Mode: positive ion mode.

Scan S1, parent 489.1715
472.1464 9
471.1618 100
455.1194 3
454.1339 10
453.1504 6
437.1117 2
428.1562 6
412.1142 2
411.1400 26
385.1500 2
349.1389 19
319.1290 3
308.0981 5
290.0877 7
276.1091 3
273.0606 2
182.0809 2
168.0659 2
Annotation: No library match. Ranked ion formulas (unconfirmed): C20H29N2O12+ (85% of fragment height). The first would be C20H28N2O12 as [M+H]+. Under C20H29N2O12+: main product ions: 472.1464 C20H26NO12+, 471.1618 C20H27N2O11+, 454.1339 C20H24NO11+, 453.1504 C20H25N2O10+, 428.1562 C19H26NO10+, 411.1400 C18H23N2O9+, 349.1389 C17H21N2O6+, 308.0981 C11H18NO9+, 290.0877 C11H16NO8+. Mass differences fit H2O to 471.1618. It comes off at 472 s.

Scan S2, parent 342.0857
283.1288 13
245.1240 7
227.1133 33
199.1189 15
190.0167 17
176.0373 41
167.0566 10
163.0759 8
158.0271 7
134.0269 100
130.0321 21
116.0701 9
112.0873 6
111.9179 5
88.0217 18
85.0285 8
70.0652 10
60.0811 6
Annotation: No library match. Formula: undetermined. By mass alone: 116.0701 C5H10NO2+, 85.0285 C4H5O2+, 70.0652 C4H8N+, 60.0811 C3H10N+. It comes off at 473 s.

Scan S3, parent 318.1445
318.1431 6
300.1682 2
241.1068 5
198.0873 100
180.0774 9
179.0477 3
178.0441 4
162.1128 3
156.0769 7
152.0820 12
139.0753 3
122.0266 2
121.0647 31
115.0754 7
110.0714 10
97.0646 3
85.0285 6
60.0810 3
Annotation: C16H20N3O4+; most likely C16H19N3O4 as [M+H]+. No structure assigned. Likely class: Carboxylic acids and derivatives. Confidence 0.82. It comes off at 474 s.
Peak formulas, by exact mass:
- m/z 318.1431 precursor
- m/z 198.0873 C8H12N3O3+
- m/z 180.0774 C8H10N3O2+
- m/z 156.0769 C6H10N3O2+
- m/z 152.0820 C7H10N3O+
- m/z 121.0647 C8H9O+
- m/z 115.0754 C6H11O2+
- m/z 110.0714 C5H8N3+
- m/z 85.0285 C4H5O2+

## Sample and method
Sample origin: Homo sapiens
Material: meconium
Method: LC-MS/MS positive, data-dependent MS2 setting IE0
Study: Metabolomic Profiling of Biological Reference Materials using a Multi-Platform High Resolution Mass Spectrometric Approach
Tags: Metabolomics, Biofluid
